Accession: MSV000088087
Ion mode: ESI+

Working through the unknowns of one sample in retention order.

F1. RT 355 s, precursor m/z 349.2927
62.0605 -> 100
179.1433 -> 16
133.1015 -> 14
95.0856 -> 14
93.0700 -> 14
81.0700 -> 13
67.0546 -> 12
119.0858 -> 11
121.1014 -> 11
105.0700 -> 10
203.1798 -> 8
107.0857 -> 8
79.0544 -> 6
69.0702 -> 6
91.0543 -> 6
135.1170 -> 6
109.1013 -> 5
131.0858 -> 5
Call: Composition C22H38NO2+; not identified further. The selected precursor is its M+1 isotope peak.

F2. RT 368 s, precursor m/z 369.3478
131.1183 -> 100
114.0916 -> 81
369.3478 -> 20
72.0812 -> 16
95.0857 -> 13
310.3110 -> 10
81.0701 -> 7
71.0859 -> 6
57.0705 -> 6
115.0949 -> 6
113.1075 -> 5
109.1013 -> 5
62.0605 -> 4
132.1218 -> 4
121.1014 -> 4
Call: Tentatively CCCCCCCCCCCCCCCC(=O)NCCCCNC(C)=O or a related isomer (C22H44N2O2, [M+H]+). This structure is predicted, not taken from a compound database.
Ranked candidates for C22H44N2O2 [M+H]+: 0.55 CCCCCCCCCCCCCCCC(=O)NCCCCNC(C)=O (in silico) | 0.45 something else
Peaks: 369.3478 C22H45N2O2+ (precursor) | 310.3110 C20H40NO+ loss of C2H5NO | 131.1183 C6H15N2O+ | 121.1014 C9H13+ | 114.0916 C6H12NO+ | 113.1075 C6H13N2+ | 109.1013 C8H13+ | 95.0857 C7H11+ | 81.0701 C6H9+ | 72.0812 C4H10N+ | 71.0859 C5H11+ | 62.0605 C2H8NO+ | 57.0705 C4H9+

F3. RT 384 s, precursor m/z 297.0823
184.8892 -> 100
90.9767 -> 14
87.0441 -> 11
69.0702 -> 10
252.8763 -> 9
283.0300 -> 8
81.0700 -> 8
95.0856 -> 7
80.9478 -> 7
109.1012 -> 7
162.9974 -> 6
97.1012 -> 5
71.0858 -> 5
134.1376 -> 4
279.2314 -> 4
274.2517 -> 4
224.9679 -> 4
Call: Low-mass fragments fit 95.0856 C7H11+, 87.0441 C4H7O2+, 81.0700 C6H9+, 69.0702 C5H9+. Formula: undetermined. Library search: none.

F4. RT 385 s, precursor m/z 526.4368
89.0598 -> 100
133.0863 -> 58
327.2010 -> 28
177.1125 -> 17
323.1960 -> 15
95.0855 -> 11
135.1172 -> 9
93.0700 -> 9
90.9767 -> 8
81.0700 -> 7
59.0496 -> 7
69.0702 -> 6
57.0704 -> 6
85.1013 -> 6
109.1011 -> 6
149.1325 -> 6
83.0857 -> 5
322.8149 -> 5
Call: Low-mass fragments fit 149.1325 C11H17+, 135.1172 C10H15+, 133.0863 C6H13O3+, 109.1011 C8H13+, 95.0855 C7H11+, 93.0700 C7H9+, 89.0598 C4H9O2+, 85.1013 C6H13+, 83.0857 C6H11+, 81.0700 C6H9+, 69.0702 C5H9+, 59.0496 C3H7O+, 57.0704 C4H9+. Formula: undetermined. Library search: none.
